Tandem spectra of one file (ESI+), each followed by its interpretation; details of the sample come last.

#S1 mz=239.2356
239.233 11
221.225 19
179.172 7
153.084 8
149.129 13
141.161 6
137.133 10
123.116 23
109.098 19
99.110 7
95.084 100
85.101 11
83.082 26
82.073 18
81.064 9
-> Likely formula C16H30O ([M+H]+, ion C16H31O+). This scan alone may not settle the call. tR 7.6 min.
Assigned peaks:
221.225 C16H29+ (H2O lost)
137.133 C10H17+
123.116 C9H15+
95.084 C7H11+
85.101 C6H13+

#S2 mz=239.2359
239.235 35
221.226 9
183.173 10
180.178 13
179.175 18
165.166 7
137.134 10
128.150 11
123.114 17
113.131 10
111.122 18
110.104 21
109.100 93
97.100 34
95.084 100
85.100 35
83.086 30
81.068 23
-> Ion formula C16H31O+; adduct and structure open. This scan alone may not settle the call. Some main peaks are unassigned, so the spectrum may be mixed. tR 7.7 min.

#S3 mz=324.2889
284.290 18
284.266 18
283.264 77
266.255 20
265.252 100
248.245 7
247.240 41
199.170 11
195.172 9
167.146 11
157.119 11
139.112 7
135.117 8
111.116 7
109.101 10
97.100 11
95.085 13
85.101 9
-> Ion formula probably C20H38NO2+. tR 7.8 min.
Assigned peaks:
283.264 C18H35O2+ (C2H3N lost)
265.252 C18H33O+ (C2H5NO lost)
247.240 C18H31+ (C2H7NO2 lost)
199.170 C12H23O2+
139.112 C9H15O+
135.117 C10H15+
111.116 C8H15+
109.101 C8H13+
97.100 C7H13+
95.085 C7H11+
85.101 C6H13+

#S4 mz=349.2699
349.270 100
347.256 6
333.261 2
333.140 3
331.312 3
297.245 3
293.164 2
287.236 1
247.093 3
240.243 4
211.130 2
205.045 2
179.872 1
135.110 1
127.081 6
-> Ion formula probably C22H37O3+. This scan alone may not settle the call. tR 7.8 min.

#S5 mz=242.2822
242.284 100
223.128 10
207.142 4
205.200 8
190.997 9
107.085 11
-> Ion formula probably C16H36N+. tR 7.8 min.

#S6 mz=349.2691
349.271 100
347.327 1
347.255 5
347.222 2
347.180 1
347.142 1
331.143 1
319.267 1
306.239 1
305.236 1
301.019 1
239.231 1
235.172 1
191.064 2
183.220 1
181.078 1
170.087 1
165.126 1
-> Ion formula probably C20H38NaO3+. This ion alone may not settle the call. tR 7.9 min.

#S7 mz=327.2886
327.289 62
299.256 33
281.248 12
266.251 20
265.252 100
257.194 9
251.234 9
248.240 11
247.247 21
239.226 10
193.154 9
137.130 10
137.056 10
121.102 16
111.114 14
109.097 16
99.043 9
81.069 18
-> Tentatively the lipid FA 18:1 ester of ethylene glycol (C20H38O3, [M+H]+). tR 7.9 min.
Assigned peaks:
327.289 C20H39O3+ (precursor)
299.256 C18H35O3+ (C2H4 lost)
281.248 C18H33O2+ (C2H6O lost)
265.252 C18H33O+ (C2H6O2 lost)
99.043 C5H7O2+
81.069 C6H9+

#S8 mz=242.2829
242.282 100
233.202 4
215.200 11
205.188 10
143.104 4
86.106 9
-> Ion formula probably C16H36N+. tR 7.9 min.

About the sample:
Species: Homo sapiens
Instrument: maXis
Preparation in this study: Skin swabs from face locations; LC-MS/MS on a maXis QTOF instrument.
Time: end of washout, week 4
Material: facial skin swab
Treatment: no cleanser (washout, water only)
Data set: Colgate facial cleanser longitudinal study Skin samples
